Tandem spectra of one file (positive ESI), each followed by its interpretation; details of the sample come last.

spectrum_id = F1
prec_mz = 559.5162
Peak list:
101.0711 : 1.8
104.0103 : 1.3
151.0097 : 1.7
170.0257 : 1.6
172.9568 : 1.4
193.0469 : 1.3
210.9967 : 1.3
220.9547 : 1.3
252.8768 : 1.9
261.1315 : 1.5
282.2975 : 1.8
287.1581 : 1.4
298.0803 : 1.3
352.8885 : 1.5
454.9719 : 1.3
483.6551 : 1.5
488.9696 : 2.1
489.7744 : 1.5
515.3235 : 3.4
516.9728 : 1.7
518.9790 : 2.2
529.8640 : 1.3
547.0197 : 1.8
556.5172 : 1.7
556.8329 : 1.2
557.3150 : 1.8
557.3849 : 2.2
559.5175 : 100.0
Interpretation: Tentative composition C34H68N2NaO2+. Another ion of the same compound would help confirm this. Retention time: 10.4 min.

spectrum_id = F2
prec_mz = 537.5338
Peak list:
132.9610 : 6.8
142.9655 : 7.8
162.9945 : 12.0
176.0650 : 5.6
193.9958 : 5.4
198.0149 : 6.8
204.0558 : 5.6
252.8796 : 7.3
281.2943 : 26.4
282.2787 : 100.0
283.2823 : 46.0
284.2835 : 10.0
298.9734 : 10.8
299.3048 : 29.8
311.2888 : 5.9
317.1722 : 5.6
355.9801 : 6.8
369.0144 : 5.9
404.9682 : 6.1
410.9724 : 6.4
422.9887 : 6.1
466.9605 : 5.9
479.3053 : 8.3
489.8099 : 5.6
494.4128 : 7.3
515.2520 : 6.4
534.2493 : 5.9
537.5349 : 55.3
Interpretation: Tentative composition C34H69N2O2+. Confidence 0.61. Retention time: 10.5 min.
Peak assignments: 537.5349 C34H69N2O2+ (precursor) | 299.3048 C18H39N2O+ | 282.2787 C18H36NO+ | 281.2943 C18H37N2+
Candidates for C34H68N2O2 [M+H]+, with the chance of each: N-[2-(hexadecanoylamino)ethyl]hexadecanamide, CCCCCCCCCCCCCCCC(=O)NCCNC(=O)CCCCCCCCCCCCCCC: 0.21 | 2-hexyl-N-[2-(2-hexyldecanoylamino)ethyl]decanamide, CCCCCCCCC(CCCCCC)C(=O)NCCNC(=O)C(CCCCCC)CCCCCCCC: 0.04 | not listed: 0.75

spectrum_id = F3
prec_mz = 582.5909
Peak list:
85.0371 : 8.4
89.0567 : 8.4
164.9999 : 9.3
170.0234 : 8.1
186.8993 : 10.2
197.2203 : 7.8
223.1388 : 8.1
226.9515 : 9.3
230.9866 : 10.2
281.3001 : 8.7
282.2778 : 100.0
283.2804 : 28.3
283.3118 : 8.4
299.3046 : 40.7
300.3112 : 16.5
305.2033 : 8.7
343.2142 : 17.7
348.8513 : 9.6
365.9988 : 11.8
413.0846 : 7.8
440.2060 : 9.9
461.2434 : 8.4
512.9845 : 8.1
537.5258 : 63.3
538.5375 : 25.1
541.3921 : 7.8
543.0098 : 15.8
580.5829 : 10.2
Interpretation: Tentative composition C36H76N3O2+. A better scan would help confirm this. Retention time: 10.5 min.

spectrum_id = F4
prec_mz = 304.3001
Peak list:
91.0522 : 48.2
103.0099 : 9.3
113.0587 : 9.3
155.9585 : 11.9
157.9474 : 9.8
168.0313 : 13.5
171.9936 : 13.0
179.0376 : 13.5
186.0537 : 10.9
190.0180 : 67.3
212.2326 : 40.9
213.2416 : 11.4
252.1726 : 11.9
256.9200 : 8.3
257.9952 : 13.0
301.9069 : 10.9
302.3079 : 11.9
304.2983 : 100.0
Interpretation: Ion formula C21H38N+; adduct and structure open. Some main peaks are unassigned, so the spectrum may be mixed. Retention time: 10.5 min.

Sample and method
MS platform: maXis
Study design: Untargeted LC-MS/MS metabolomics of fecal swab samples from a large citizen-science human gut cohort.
This injection: run type: blank
Data set: AmericanGut3K dataset
